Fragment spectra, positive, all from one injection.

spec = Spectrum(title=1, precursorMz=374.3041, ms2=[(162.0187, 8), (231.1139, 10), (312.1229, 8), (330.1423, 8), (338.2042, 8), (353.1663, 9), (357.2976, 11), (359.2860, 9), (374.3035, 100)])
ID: Ion formula probably C22H41NNaO2+. This ion alone may not settle the call. Observed at 7.0 min.

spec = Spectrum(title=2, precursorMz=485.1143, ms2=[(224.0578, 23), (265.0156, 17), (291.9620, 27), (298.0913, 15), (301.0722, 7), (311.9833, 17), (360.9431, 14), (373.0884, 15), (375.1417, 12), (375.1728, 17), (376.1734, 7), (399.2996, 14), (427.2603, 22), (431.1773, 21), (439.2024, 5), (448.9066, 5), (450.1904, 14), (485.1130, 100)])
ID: Ion formula probably C23H21F3N2NaO3S+. This ion alone may not settle the call. Observed at 7.1 min.

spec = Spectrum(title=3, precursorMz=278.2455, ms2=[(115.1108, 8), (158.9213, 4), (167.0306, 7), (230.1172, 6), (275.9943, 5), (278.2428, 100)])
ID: Ion formula probably C16H33NNaO+. This ion alone may not settle the call. Observed at 7.1 min.

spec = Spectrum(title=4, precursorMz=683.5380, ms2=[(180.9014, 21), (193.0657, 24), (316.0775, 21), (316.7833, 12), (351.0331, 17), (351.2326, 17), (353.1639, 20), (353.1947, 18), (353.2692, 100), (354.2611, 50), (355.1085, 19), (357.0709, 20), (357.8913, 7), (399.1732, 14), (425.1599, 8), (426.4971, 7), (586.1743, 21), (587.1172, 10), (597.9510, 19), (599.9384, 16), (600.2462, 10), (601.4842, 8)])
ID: Ion formula probably C38H76NaO8+. A better scan would help confirm this. Some main peaks are unassigned, so the spectrum may be mixed. Observed at 7.1 min.

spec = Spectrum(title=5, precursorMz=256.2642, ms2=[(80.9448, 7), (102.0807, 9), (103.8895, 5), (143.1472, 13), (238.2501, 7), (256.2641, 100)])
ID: Ion formula probably C16H34NO+. A better scan would help confirm this. Observed at 7.1 min.

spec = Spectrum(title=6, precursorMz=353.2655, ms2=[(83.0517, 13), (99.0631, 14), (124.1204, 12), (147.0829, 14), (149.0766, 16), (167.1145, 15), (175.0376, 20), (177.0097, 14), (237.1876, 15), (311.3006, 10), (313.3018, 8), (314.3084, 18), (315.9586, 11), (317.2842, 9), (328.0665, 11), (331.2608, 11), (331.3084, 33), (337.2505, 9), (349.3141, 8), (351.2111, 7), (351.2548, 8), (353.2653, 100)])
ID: Ion formula probably C19H38NaO4+. This ion alone may not settle the call. Some main peaks are unassigned, so the spectrum may be mixed. Observed at 7.2 min.

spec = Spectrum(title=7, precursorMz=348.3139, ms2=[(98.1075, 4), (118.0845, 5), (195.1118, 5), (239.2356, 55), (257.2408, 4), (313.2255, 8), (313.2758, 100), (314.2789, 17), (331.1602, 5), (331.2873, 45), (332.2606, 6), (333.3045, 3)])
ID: Likely the lipid MG 16:0 (C19H38O4, [M+NH4]+). (p = 0.72). Observed at 7.2 min.
Peak assignments: 239.2356 C16H31O+ | 313.2758 C19H37O3+ | 331.2873 C19H39O4+

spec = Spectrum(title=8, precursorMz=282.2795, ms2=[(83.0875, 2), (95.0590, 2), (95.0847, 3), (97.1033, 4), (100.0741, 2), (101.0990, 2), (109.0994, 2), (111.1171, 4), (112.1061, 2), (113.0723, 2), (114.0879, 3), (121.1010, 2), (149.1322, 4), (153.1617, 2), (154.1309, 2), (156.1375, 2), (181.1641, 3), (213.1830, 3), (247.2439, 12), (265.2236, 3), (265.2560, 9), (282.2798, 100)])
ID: Likely the lipid FA 18:1 amide (C18H35NO, [M+H]+). Observed at 7.3 min.

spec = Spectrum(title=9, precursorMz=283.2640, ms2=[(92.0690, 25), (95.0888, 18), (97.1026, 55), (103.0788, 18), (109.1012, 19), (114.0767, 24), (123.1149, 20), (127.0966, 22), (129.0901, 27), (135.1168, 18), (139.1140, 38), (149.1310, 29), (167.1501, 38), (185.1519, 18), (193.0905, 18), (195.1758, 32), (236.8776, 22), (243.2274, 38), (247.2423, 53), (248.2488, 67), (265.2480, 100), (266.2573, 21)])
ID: Ion formula probably C18H35O2+. Observed at 7.3 min.

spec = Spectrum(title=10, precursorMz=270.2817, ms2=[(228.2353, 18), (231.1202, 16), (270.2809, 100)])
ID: Ion formula probably C17H36NO+. A better scan would help confirm this. Observed at 7.3 min.

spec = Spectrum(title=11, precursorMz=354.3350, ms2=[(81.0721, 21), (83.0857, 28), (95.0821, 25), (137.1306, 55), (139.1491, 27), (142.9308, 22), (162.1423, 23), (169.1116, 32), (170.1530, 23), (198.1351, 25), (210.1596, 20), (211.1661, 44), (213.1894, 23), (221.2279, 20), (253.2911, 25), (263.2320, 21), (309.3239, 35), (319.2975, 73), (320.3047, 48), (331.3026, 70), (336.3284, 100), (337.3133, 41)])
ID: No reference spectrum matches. Formula: undetermined. Precursor loses H2O + NH3 to 319.2975. Low-mass fragments fit 139.1491 C10H19+, 83.0857 C6H11+. Observed at 7.4 min.

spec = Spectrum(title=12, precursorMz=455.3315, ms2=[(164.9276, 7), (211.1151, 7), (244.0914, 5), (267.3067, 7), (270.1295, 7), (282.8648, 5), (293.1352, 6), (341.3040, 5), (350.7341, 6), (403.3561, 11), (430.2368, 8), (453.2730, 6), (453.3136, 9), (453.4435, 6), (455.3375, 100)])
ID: Ion formula probably C24H48NaO6+. This ion alone may not settle the call. Observed at 7.5 min.

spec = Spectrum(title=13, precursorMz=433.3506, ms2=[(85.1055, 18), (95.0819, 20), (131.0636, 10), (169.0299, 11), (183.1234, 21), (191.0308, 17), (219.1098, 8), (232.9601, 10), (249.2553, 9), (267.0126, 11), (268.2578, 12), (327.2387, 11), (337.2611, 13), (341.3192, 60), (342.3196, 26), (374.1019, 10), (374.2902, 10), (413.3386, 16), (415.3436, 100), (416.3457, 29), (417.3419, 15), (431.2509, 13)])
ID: Ion formula probably C24H49O6+. A better scan would help confirm this. Some main peaks are unassigned, so the spectrum may be mixed. Observed at 7.5 min.

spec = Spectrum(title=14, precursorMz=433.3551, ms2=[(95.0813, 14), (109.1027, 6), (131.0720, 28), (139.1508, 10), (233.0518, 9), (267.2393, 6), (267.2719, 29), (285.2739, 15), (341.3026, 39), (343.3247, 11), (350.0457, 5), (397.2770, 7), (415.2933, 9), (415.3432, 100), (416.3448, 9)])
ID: Ion formula probably C24H49O6+. A better scan would help confirm this. (p = 0.72). Observed at 7.5 min.
Chance of each structure for C24H48O6 [M+H]+: 3-(2,3-Dihydroxypropoxy)-2-hydroxypropyl stearate, CCCCCCCCCCCCCCCCCC(=O)OCC(O)COCC(O)CO 24% | CC(C)CCCCCCCCCCCCCCC(=O)OCC(O)COCC(O)CO 6% | [2-(2,3-dihydroxypropoxy)-3-hydroxypropyl] octadecanoate, CCCCCCCCCCCCCCCCCC(=O)OCC(CO)OCC(O)CO 4% | CCCCCCCCCCCCCCCCCC(=O)OC(CO)COCC(O)CO 3% | none of these 63%
Peak assignments: 109.1027 C8H13+ | 131.0720 C6H11O3+ | 341.3026 C21H41O3+ | 415.3432 C24H47O5+

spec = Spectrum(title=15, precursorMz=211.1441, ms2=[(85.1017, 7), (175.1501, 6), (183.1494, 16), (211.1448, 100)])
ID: Likely formula C11H18N2O2 ([M+H]+, ion C11H19N2O2+). (p = 0.80). Observed at 7.6 min.
Chance of each structure for C11H18N2O2 [M+H]+: Cyclo(proline-leucine), CC(C)CC1NC(=O)C2CCCN2C1=O 30% | none of these 70%
Peak assignments: 85.1017 C6H13+ | 183.1494 C10H19N2O+ | 211.1448 C11H19N2O2+ (precursor)

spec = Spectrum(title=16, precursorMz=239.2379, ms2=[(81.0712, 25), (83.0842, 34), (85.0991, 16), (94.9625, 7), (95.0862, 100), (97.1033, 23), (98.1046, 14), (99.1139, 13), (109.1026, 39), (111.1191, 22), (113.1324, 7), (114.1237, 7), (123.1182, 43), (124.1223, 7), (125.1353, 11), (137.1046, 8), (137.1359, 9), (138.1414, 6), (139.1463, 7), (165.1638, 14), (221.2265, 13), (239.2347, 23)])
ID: Ion formula probably C16H31O+. (p = 0.55). Observed at 7.7 min.
Peak assignments: 81.0712 C6H9+ | 83.0842 C6H11+ | 95.0862 C7H11+ | 109.1026 C8H13+ | 113.1324 C8H17+ | 123.1182 C9H15+ | 139.1463 C10H19+ | 165.1638 C12H21+ | 221.2265 C16H29+ | 239.2347 C16H31O+ (precursor)

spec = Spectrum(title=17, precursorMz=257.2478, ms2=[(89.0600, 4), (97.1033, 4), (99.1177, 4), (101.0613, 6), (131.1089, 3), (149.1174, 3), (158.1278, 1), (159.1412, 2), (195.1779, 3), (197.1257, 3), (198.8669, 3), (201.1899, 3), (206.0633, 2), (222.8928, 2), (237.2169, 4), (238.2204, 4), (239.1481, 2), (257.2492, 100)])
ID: Ion formula probably C16H33O2+. A better scan would help confirm this. Observed at 7.7 min.

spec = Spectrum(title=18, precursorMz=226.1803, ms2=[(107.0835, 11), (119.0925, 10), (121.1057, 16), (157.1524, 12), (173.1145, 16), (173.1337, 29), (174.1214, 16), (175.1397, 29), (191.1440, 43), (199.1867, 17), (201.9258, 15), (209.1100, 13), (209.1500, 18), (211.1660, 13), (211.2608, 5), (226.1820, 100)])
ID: Composition C13H24NO2+; not identified further. A better scan would help confirm this. Observed at 7.7 min.

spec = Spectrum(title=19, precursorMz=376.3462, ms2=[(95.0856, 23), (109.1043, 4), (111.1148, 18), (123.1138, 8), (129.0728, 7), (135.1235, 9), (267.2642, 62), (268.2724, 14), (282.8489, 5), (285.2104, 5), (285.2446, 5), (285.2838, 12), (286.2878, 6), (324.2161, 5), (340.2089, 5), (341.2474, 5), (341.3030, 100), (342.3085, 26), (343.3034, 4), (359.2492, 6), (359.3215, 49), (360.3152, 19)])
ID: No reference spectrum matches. Formula: undetermined. Precursor loses NH3 to 359.3215, C3H9NO2 to 285.2838. Low-mass fragments fit 111.1148 C8H15+. Observed at 7.8 min.

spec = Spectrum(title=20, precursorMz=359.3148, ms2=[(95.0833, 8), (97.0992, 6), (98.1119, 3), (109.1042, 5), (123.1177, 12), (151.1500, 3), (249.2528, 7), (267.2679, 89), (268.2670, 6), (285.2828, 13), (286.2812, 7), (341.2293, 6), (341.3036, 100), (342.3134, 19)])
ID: Likely the lipid MG 18:0 (C21H42O4, [M+H]+). (p = 0.74). Observed at 7.9 min.
Peak assignments: 97.0992 C7H13+ | 123.1177 C9H15+ | 267.2679 C18H35O+ | 341.3036 C21H41O3+

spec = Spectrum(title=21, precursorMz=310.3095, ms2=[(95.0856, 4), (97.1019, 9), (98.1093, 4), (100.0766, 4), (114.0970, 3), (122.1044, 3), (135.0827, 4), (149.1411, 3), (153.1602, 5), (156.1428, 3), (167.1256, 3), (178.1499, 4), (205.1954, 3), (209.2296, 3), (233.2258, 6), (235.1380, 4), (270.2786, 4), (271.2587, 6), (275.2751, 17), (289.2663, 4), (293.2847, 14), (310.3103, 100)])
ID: Ion formula probably C20H40NO+. (p = 0.79). Observed at 7.9 min.
Peak assignments: 95.0856 C7H11+ | 97.1019 C7H13+ | 100.0766 C5H10NO+ | 233.2258 C17H29+ | 270.2786 C17H36NO+ | 275.2751 C20H35+ | 293.2847 C20H37O+ | 310.3103 C20H40NO+ (precursor)

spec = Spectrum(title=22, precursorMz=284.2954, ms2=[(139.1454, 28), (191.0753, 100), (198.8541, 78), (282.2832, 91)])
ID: Ion formula probably C18H38NO+. Observed at 7.9 min.

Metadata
Organism: Staphylococcus warneri
Instrument: maXis
Sample metadata: medium: Tryptic Soy Broth; material: bacterial culture supernatant extract; setting: healthy human skin isolate; extract: methanol
Dataset: Staphylococcus healthy skin isolates
